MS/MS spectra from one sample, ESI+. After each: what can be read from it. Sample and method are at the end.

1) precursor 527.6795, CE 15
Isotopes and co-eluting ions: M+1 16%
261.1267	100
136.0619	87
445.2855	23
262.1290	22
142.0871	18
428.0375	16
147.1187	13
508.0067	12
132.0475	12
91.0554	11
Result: Reads as multiply charged ion. Another ion of the same compound would help confirm this. tR 10.8 min.

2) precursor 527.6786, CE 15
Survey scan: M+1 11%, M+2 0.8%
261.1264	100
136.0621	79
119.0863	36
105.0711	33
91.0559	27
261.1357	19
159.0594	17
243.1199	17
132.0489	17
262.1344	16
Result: Reads as multiply charged ion. Another ion of the same compound would help confirm this. tR 10.6 min.

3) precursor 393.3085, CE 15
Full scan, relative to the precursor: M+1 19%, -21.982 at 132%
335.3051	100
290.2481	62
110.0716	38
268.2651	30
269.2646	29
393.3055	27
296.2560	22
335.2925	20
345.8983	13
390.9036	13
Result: Likely Myristamidopropyl betaine, CCCCCCCCCCCCCC(=O)NCCC[N+](C)(C)CC(=O)[O-] or a close isomer (C21H42N2O3, [M+Na]+). Another ion of the same compound would help confirm this. tR 10.8 min.
Peak assignments: 268.2651 C17H34NO+; 290.2481 C19H32NO+; 335.2925 C20H40NaO2+ (CH2N2O lost); 393.3055 precursor

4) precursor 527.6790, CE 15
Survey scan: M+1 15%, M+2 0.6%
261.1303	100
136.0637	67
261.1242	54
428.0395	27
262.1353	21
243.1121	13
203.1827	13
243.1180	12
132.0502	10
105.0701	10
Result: Reads as multiply charged ion. Another ion of the same compound would help confirm this. tR 10.7 min.

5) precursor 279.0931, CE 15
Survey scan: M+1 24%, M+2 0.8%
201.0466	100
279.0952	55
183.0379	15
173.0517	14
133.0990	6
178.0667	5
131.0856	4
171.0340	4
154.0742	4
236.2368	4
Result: Tentatively Triphenylphosphine oxide, O=P(c1ccccc1)(c1ccccc1)c1ccccc1 (C18H15OP, [M+H]+). Class: Benzene and substituted derivatives. A better scan would help confirm this. tR 10.6 min.
Structure candidates for C18H15OP [M+H]+, most likely first: Triphenylphosphine oxide, O=P(c1ccccc1)(c1ccccc1)c1ccccc1: 57%; other: 43%
Peak assignments: 201.0466 C12H10OP+ (C6H6 lost); 279.0952 precursor

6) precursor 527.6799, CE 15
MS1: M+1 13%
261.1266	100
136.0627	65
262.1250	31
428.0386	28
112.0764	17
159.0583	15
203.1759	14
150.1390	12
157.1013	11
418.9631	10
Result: Reads as multiply charged ion. Another ion of the same compound would help confirm this. tR 10.7 min.

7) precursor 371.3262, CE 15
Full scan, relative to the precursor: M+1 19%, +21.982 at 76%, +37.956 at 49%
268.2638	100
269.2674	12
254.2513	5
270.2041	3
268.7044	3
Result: Ion formula probably C21H43N2O3+. tR 10.8 min.
Peak assignments: 268.2638 C17H34NO+

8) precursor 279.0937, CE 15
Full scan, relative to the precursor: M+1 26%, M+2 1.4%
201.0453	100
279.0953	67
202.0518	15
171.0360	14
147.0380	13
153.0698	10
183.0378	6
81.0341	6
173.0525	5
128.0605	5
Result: Tentatively Triphenylphosphine oxide, O=P(c1ccccc1)(c1ccccc1)c1ccccc1 (C18H15OP, [M+H]+). Class: Benzene and substituted derivatives. tR 10.6 min.
Structure candidates for C18H15OP [M+H]+, most likely first: Triphenylphosphine oxide, O=P(c1ccccc1)(c1ccccc1)c1ccccc1: 69%; other: 31%
Peak assignments: 201.0453 C12H10OP+ (C6H6 lost); 279.0953 precursor

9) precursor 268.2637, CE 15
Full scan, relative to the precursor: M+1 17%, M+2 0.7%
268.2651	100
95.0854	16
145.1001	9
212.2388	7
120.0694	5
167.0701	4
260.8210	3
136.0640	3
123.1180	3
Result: Ion formula probably C17H34NO+. A better scan would help confirm this. tR 10.8 min.
Peak assignments: 95.0854 C7H11+; 123.1180 C9H15+; 212.2388 C14H30N+ (C3H4O lost); 268.2651 precursor

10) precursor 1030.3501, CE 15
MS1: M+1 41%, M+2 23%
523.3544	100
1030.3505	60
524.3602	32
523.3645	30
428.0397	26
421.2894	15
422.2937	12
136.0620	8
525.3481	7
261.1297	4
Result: The ion is C39H67N7O17P3S+. Some main peaks are unassigned, so the spectrum may be mixed. tR 10.7 min.

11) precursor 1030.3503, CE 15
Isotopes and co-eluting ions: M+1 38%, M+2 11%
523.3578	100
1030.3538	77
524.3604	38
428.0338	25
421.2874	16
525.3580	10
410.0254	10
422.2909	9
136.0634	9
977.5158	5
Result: The ion is C39H67N7O17P3S+. Some main peaks are unassigned, so the spectrum may be mixed. tR 10.7 min.

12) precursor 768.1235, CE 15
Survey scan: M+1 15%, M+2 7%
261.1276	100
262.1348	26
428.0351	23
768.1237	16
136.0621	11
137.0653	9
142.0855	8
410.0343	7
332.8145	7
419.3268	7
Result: [M+H]+ of C21H36N7O16P3S, probably Coenzyme a, CC(C)(COP(=O)(O)OP(=O)(O)OCC1OC(n2cnc3c(N)ncnc32)C(O)C1OP(=O)(O)O)C(O)C(=O)NCCC(=O)NCCS. Class: Purine nucleotides. tR 10.6 min.
Structure candidates for C21H36N7O16P3S [M+H]+, most likely first: Coenzyme a, CC(C)(COP(=O)(O)OP(=O)(O)OCC1OC(n2cnc3c(N)ncnc32)C(O)C1OP(=O)(O)O)C(O)C(=O)NCCC(=O)NCCS: 78%; CC(C)(COP(=O)(O)OP(=O)(O)OCC1OC(n2cnc3c(N)ncnc32)C(OP(=O)(O)O)C1O)C(O)C(=O)NCCC(=O)NCCS: 7%; other: 15%

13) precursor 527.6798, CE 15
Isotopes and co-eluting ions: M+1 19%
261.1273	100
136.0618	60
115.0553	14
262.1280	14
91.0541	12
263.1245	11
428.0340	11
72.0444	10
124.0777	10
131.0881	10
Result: Reads as multiply charged ion. Another ion of the same compound would help confirm this. tR 10.7 min.

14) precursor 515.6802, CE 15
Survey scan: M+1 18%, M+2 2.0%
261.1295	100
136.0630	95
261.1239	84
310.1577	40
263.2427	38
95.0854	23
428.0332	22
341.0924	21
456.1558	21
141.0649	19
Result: Reads as multiply charged ion. Another ion of the same compound would help confirm this. tR 10.7 min.

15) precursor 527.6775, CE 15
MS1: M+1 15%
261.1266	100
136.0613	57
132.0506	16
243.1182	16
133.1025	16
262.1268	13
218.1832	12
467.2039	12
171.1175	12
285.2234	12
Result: Reads as multiply charged ion. Another ion of the same compound would help confirm this. tR 10.6 min.

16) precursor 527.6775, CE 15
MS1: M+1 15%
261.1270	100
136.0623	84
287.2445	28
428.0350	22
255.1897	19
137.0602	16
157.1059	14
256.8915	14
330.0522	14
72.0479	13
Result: Reads as multiply charged ion. Another ion of the same compound would help confirm this. tR 10.6 min.

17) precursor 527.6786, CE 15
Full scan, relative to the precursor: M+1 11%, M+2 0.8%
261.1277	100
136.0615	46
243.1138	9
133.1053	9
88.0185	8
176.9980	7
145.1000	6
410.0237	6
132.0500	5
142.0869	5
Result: Reads as multiply charged ion. Another ion of the same compound would help confirm this. tR 10.6 min.

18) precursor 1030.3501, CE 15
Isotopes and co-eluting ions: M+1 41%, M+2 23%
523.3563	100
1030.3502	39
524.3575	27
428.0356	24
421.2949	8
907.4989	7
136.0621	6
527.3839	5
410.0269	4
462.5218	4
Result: The ion is C39H67N7O17P3S+. Some main peaks are unassigned, so the spectrum may be mixed. tR 10.7 min.

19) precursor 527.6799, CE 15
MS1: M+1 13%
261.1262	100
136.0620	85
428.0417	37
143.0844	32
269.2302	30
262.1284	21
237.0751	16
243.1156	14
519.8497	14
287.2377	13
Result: Reads as multiply charged ion. Another ion of the same compound would help confirm this. tR 10.7 min.

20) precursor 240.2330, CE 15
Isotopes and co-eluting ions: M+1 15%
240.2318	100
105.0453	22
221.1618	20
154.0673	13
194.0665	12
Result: Ion formula probably C15H30NO+. May be an in-source fragment. tR 10.6 min.

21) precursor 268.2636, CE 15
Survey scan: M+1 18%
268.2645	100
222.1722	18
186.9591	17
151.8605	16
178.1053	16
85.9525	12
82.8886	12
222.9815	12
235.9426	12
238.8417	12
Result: Ion formula probably C17H34NO+. A better scan would help confirm this. Some main peaks are unassigned, so the spectrum may be mixed. tR 10.8 min.

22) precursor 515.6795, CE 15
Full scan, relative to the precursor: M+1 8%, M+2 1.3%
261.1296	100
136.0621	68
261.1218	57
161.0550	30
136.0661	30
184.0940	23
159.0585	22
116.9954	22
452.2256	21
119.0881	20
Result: Reads as multiply charged ion. Another ion of the same compound would help confirm this. tR 10.7 min.

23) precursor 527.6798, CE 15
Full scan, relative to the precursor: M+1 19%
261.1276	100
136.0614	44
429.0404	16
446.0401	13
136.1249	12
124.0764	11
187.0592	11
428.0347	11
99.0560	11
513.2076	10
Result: Reads as multiply charged ion. Another ion of the same compound would help confirm this. tR 10.7 min.

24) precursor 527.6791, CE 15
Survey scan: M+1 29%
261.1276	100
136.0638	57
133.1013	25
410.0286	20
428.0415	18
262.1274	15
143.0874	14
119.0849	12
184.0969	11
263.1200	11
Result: Reads as multiply charged ion. Another ion of the same compound would help confirm this. tR 10.8 min.

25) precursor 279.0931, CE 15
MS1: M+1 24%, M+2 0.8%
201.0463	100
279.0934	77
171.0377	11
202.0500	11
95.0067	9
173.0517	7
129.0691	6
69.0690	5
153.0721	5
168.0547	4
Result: Tentatively Triphenylphosphine oxide, O=P(c1ccccc1)(c1ccccc1)c1ccccc1 (C18H15OP, [M+H]+). Class: Benzene and substituted derivatives. tR 10.6 min.
Structure candidates for C18H15OP [M+H]+, most likely first: Triphenylphosphine oxide, O=P(c1ccccc1)(c1ccccc1)c1ccccc1: 70%; other: 30%
Peak assignments: 201.0463 C12H10OP+ (C6H6 lost); 279.0934 precursor

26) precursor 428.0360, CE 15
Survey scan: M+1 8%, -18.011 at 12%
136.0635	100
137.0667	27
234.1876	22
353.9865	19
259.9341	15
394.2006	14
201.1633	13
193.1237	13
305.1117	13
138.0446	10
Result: The ion is C10H16N5O10P2+. tR 10.7 min.
Structure candidates for C10H15N5O10P2 [M+H]+, most likely first: Adenosine 5'-diphosphate, Nc1ncnc2c1ncn2C1OC(COP(=O)(O)OP(=O)(O)O)C(O)C1O: 9%; Nc1ncnc2c1ncn2C1(P(=O)(O)O)OC(COP(=O)(O)O)C(O)C1O: 4%; adenosine-2'-5'-diphosphate, Nc1ncnc2c1ncn2C1OC(COP(=O)(O)O)C(O)C1OP(=O)(O)O: 3%; other: 84%
Peak assignments: 259.9341 C3H4NO9P2+; 353.9865 C8H10N3O9P2+ (C2H6N2O lost)

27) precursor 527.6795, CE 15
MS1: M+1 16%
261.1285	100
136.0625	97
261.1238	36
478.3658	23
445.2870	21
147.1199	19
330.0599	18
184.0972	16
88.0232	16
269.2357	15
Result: Reads as multiply charged ion. Another ion of the same compound would help confirm this. tR 10.7 min.

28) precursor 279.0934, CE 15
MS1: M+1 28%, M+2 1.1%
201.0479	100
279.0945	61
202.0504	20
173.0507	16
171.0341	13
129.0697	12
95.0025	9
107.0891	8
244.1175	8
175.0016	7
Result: [M+H]+ of C18H15OP, probably Triphenylphosphine oxide, O=P(c1ccccc1)(c1ccccc1)c1ccccc1. Class: Benzene and substituted derivatives. tR 10.6 min.
Structure candidates for C18H15OP [M+H]+, most likely first: Triphenylphosphine oxide, O=P(c1ccccc1)(c1ccccc1)c1ccccc1: 71%; other: 29%
Peak assignments: 201.0479 C12H10OP+ (*P(=O)(c1ccccc1)c1ccccc1); 279.0945 precursor

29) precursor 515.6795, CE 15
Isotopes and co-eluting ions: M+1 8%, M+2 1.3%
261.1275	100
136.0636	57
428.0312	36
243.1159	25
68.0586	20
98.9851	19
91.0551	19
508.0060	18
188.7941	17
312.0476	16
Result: Reads as multiply charged ion. Another ion of the same compound would help confirm this. tR 10.7 min.

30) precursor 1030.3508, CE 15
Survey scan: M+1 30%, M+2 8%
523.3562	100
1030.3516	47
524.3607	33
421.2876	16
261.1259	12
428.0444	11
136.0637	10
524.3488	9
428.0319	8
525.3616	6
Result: The ion is C39H67N7O17P3S+. Some main peaks are unassigned, so the spectrum may be mixed. tR 10.8 min.

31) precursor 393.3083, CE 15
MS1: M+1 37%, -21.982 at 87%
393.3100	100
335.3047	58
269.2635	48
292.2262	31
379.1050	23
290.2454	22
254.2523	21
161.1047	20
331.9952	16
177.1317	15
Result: Likely Myristamidopropyl betaine, CCCCCCCCCCCCCC(=O)NCCC[N+](C)(C)CC(=O)[O-] or a close isomer (C21H42N2O3, [M+Na]+). Another ion of the same compound would help confirm this. tR 10.8 min.
Peak assignments: 161.1047 C8H14N2Na+; 393.3100 precursor

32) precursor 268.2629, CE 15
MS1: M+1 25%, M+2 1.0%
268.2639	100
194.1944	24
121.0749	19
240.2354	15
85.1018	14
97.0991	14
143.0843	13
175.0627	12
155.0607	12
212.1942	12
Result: Ion formula probably C17H34NO+. A better scan would help confirm this. tR 10.7 min.

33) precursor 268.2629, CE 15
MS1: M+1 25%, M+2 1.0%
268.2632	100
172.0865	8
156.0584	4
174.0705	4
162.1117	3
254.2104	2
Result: Ion formula probably C17H34NO+. A better scan would help confirm this. tR 10.7 min.

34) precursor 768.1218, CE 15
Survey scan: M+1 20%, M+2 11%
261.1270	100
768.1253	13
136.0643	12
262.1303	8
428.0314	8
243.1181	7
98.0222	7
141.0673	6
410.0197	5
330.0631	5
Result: C21H37N7O16P3S+; most likely C21H36N7O16P3S as [M+H]+. No structure assigned. Class: Purine nucleotides. tR 10.7 min.
Structure candidates for C21H36N7O16P3S [M+H]+, most likely first: Coenzyme a, CC(C)(COP(=O)(O)OP(=O)(O)OCC1OC(n2cnc3c(N)ncnc32)C(O)C1OP(=O)(O)O)C(O)C(=O)NCCC(=O)NCCS: 30%; other: 70%
Peak assignments: 98.0222 C4H4NO2+; 141.0673 C4H14O3P+; 768.1253 precursor

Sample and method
Instrument: Waters SYNAPT G2-S
